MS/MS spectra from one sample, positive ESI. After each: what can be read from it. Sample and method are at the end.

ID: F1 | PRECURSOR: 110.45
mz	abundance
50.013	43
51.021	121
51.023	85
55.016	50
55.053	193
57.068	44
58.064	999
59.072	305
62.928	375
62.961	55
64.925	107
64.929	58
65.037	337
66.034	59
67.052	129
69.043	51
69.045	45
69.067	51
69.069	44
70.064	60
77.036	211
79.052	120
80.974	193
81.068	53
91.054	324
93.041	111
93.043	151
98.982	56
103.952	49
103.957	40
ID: No annotation. It comes off at 17.9 min.

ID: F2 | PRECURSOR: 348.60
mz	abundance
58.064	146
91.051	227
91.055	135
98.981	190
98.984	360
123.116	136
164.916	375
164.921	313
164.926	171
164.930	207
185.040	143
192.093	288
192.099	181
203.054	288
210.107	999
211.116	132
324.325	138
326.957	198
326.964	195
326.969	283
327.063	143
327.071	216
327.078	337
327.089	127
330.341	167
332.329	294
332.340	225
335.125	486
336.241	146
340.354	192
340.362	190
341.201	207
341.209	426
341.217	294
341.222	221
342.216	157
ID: Not annotated. It comes off at 17.9 min.

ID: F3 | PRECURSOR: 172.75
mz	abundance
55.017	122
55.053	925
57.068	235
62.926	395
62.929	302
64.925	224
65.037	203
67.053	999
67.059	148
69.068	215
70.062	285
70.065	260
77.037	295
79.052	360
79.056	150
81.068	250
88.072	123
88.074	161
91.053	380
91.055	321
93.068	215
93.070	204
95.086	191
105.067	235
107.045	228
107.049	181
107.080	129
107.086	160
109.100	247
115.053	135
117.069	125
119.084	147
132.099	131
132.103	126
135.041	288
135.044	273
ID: No annotation. It comes off at 17.9 min.

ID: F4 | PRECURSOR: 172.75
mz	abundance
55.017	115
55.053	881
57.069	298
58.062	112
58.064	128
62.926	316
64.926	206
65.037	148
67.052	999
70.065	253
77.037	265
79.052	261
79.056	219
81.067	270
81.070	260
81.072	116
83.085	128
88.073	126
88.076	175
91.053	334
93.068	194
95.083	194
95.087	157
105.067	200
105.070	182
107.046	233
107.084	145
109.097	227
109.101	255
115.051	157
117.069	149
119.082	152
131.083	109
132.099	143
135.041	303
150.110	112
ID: No annotation. It comes off at 17.9 min.

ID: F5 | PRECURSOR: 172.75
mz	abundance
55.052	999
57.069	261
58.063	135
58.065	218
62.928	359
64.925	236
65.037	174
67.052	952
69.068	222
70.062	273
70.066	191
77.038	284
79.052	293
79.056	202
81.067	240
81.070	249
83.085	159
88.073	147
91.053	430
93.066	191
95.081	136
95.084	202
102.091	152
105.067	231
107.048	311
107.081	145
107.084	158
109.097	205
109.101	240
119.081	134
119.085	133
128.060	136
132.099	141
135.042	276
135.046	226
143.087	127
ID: No confident match or formula. It comes off at 17.9 min.

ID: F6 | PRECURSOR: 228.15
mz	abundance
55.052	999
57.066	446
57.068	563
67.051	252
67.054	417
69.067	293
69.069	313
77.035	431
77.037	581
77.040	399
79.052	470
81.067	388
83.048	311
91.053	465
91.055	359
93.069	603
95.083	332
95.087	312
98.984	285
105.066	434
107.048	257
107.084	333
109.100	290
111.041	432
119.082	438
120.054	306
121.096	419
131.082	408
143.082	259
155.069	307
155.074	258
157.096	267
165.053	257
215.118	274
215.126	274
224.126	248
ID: By mass alone: 69.069 C5H9+, 67.054 C5H7+. It comes off at 17.9 min.

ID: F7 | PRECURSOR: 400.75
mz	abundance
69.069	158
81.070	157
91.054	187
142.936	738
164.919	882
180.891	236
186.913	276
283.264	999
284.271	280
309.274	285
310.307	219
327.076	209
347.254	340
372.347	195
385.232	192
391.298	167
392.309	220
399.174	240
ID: By mass alone: 91.054 C7H7+, 81.070 C6H9+, 69.069 C5H9+. Possible markers: 91.054 (benzyl or tropylium). It comes off at 17.9 min.

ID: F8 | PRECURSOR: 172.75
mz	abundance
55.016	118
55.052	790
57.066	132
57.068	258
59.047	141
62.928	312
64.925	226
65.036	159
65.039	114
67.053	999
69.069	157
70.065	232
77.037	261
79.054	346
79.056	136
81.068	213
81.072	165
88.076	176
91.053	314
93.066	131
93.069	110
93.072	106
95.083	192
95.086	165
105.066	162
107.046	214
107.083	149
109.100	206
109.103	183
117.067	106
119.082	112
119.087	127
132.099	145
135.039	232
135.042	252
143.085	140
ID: No confident match or formula. It comes off at 17.9 min.

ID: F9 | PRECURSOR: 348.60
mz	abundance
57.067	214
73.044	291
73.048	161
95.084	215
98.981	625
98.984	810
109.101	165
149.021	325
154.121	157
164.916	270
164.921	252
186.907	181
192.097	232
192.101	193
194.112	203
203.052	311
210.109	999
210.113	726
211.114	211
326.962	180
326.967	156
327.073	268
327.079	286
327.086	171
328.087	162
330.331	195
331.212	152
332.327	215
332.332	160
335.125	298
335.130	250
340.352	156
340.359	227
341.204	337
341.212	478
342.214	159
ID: By mass alone: 109.101 C8H13+. It comes off at 17.9 min.

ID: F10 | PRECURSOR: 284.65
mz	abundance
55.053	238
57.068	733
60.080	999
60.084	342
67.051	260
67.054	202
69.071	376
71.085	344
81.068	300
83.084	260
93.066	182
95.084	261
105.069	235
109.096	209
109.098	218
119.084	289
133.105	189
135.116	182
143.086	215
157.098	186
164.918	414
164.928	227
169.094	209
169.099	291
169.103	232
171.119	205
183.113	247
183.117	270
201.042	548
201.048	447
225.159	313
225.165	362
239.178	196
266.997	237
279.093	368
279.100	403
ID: By mass alone: 67.054 C5H7+. It comes off at 17.9 min.

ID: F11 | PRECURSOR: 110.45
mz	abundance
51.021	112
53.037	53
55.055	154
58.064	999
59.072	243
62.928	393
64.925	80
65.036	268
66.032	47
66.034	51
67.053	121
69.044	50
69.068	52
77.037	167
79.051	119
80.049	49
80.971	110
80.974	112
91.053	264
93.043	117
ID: Unknown. It comes off at 17.9 min.

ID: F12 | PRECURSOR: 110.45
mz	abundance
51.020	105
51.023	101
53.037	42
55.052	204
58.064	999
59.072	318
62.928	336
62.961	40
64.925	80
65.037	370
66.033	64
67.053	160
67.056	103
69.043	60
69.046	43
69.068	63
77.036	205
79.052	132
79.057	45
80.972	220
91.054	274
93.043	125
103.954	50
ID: No confident match or formula. It comes off at 17.9 min.

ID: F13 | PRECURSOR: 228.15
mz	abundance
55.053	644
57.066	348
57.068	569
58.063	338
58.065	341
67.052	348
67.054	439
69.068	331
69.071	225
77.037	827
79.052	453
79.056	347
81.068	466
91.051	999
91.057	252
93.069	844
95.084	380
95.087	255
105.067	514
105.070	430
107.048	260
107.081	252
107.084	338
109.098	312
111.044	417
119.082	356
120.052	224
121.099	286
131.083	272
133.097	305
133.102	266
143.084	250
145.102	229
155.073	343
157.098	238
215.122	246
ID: By mass alone: 133.102 C10H13+, 107.081 C3H11N2O2+, 105.070 C8H9+, 67.054 C5H7+, 58.065 C3H8N+. It comes off at 17.9 min.

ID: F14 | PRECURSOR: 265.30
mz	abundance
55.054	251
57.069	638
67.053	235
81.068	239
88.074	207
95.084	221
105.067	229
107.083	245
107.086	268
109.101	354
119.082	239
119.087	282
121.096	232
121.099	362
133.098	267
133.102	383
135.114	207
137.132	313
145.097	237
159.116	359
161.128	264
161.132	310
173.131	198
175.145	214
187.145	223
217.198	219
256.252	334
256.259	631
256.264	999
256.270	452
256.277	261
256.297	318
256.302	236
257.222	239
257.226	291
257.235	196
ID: By mass alone: 57.069 C4H9+. It comes off at 17.9 min.

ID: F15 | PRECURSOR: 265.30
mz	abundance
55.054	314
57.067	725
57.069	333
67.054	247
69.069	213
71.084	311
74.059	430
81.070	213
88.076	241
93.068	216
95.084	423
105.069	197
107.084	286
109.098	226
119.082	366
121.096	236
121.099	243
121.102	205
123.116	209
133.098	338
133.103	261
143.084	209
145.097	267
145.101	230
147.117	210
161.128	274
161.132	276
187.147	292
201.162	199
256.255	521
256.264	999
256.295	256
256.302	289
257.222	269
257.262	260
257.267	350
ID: By mass alone: 57.069 C4H9+. It comes off at 17.9 min.

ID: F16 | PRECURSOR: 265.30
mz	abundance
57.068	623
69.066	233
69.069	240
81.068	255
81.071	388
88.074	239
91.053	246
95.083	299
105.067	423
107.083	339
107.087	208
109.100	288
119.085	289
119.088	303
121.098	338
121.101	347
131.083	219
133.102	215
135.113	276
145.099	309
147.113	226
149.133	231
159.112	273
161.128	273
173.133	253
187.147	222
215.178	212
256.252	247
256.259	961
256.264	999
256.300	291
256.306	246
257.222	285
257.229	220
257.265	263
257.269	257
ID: No confident match or formula. It comes off at 17.9 min.

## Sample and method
Organism listed for the study: Water
Study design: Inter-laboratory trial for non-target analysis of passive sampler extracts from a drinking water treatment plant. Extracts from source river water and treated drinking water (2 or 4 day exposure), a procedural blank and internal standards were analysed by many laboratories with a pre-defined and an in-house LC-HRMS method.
Material: drinking water passive sampler extract
Method: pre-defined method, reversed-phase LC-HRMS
